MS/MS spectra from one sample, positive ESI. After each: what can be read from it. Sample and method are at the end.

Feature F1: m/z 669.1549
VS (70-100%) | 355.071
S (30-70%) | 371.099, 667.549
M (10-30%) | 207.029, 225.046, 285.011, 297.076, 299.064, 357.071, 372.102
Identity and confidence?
Likely siloxane background ion. This scan alone may not settle the call. Confidence 0.93. Observed at 12.7 min.

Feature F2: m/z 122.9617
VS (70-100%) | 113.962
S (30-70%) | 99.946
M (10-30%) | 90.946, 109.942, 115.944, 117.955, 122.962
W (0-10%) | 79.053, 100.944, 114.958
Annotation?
Likely inorganic or metal-containing ion. Confidence 0.80. Observed at 13.5 min.

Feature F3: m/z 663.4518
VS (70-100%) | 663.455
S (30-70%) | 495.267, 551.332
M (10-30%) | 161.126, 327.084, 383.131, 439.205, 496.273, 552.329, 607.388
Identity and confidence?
Precursor loses C4H8 to 607.388. No formula scored well. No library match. Observed at 13.0 min.

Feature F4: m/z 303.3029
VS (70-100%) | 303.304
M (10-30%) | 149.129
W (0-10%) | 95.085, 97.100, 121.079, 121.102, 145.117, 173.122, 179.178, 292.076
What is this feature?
Ion formula C22H39+; adduct and structure open. Possibly formed in the source. Observed at 11.6 min.

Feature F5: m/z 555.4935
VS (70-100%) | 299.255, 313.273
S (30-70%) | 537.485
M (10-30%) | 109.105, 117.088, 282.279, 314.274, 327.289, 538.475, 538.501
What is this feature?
No formula scored well. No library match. Observed at 12.5 min.

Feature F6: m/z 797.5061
VS (70-100%) | 199.131 [C11H19O3+], 383.243, 779.495
S (30-70%) | 125.095 [C8H13O+], 181.121 [C11H17O2+], 185.116 [C10H17O3+], 397.258, 581.366 [C32H53O9+], 780.494 [C43H72O12+•]
M (10-30%) | 167.105 [C10H15O2+]
What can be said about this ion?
Tentative composition C43H73O13+. Confidence 0.61. Observed at 11.5 min.
Possible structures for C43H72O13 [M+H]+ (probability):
  CCC(O)CC1CCC(C(C)C(=O)OC(CC)CC2CCC(C(C)C(=O)OC(C)CC3CCC(C(C)C(=O)OC(CC)CC4CCC(C(C)C(=O)O)O4)O3)O2)O1 0.18
  other 0.82

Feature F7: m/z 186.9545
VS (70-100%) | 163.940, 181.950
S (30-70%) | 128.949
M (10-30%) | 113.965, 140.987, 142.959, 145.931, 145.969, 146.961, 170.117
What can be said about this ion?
Likely inorganic or metal-containing ion. Confidence 0.80. Observed at 14.3 min.

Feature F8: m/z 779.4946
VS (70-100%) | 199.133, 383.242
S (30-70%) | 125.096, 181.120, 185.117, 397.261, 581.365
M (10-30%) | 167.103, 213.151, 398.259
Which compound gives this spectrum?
Likely formula C43H70O12 ([M+H]+, ion C43H71O12+). Observed at 11.5 min.

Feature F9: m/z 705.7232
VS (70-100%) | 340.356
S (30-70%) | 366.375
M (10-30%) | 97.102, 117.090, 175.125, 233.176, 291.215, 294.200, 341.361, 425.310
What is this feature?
Tentative composition C46H93N2O2+. Observed at 12.4 min.

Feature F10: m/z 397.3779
VS (70-100%) | 338.340 [C22H44NO+]
M (10-30%) | 339.343
W (0-10%) | 83.085 [C6H11+], 97.096, 142.121, 153.125 [C10H17O+], 170.156, 303.305, 304.302, 307.018
What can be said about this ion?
Tentative composition C24H49N2O2+. Confidence 0.81. Observed at 11.6 min.

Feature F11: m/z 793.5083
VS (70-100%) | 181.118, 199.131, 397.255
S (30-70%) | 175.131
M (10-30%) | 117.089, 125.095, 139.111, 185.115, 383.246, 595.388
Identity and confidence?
Ion formula C44H73O12+; adduct and structure open. Observed at 11.8 min.

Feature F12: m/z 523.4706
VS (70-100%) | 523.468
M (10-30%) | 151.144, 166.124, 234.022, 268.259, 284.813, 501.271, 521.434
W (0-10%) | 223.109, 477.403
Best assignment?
Ion formula C33H63O4+; adduct and structure open. Another ion of the same compound would help confirm this. Observed at 12.2 min.

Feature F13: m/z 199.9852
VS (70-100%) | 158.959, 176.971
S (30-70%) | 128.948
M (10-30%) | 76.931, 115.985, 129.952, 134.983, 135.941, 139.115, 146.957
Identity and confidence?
Likely inorganic or metal-containing ion. Confidence 0.80. Observed at 13.9 min.

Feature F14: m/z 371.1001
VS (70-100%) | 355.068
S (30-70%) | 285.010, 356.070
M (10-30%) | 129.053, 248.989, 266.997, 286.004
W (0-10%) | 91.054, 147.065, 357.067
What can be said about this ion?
Likely siloxane background ion. Confidence 0.95. Observed at 11.4 min.

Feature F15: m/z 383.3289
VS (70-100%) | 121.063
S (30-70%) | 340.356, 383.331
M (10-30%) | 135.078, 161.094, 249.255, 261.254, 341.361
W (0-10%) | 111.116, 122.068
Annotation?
By mass alone: 111.116 C8H15+. No formula scored well. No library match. Observed at 12.4 min.

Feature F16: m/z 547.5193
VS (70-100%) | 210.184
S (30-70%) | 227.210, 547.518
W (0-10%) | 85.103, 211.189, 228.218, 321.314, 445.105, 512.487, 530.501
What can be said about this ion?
Candidate ion formulas, none certain: C35H67N2O2+ (44% of fragment height). Under C35H67N2O2+: fragment formulas: 227.210 C13H27N2O+, 210.184 C13H24NO+. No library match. Observed at 12.5 min.

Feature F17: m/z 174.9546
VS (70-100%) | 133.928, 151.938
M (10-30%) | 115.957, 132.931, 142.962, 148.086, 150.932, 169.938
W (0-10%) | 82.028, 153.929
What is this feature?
Likely inorganic or metal-containing ion. Confidence 0.65. Observed at 13.3 min.

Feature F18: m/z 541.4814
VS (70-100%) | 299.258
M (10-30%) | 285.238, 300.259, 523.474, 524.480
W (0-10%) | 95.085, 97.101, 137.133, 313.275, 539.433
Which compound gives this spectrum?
Ion formula C33H65O5+; adduct and structure open. This scan alone may not settle the call. Observed at 12.2 min.

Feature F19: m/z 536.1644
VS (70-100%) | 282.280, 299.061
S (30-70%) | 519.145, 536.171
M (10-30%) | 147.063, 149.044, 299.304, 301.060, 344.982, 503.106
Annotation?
Likely siloxane background ion. This scan alone may not settle the call. Confidence 0.93. Observed at 13.0 min.

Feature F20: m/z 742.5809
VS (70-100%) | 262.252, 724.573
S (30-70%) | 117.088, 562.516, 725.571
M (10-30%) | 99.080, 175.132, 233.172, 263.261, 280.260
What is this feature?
Likely formula C42H79NO9 ([M+H]+, ion C42H80NO9+). Observed at 12.5 min.

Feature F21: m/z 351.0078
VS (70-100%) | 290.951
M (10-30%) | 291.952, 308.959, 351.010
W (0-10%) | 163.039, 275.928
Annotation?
Likely inorganic or metal-containing ion. Confidence 0.80. Observed at 14.1 min.

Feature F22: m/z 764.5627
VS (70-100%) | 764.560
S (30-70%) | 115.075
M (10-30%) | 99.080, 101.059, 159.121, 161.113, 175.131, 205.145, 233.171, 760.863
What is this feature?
By mass alone: 115.075 C6H11O2+, 101.059 C5H9O2+, 99.080 C6H11O+. No formula scored well. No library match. Observed at 12.6 min.

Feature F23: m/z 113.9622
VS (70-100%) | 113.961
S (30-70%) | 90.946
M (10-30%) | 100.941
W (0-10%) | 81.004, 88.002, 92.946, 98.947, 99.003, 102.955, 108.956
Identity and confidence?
Likely inorganic or metal-containing ion. Confidence 0.80. Observed at 13.3 min.

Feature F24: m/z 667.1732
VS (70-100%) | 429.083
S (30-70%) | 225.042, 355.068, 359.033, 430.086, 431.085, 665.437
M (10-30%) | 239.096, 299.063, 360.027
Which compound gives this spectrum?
Likely siloxane background ion. Confidence 0.95. Observed at 11.8 min.

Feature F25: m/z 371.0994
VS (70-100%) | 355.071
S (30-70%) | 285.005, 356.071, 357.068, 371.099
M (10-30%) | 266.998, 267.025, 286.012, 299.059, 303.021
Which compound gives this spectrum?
Likely siloxane background ion. This scan alone may not settle the call. Confidence 0.93. Observed at 12.7 min.

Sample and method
Study organism: Sediment community
Acquired on: maXis
Method: maXis
Material: sediment extract
Dataset: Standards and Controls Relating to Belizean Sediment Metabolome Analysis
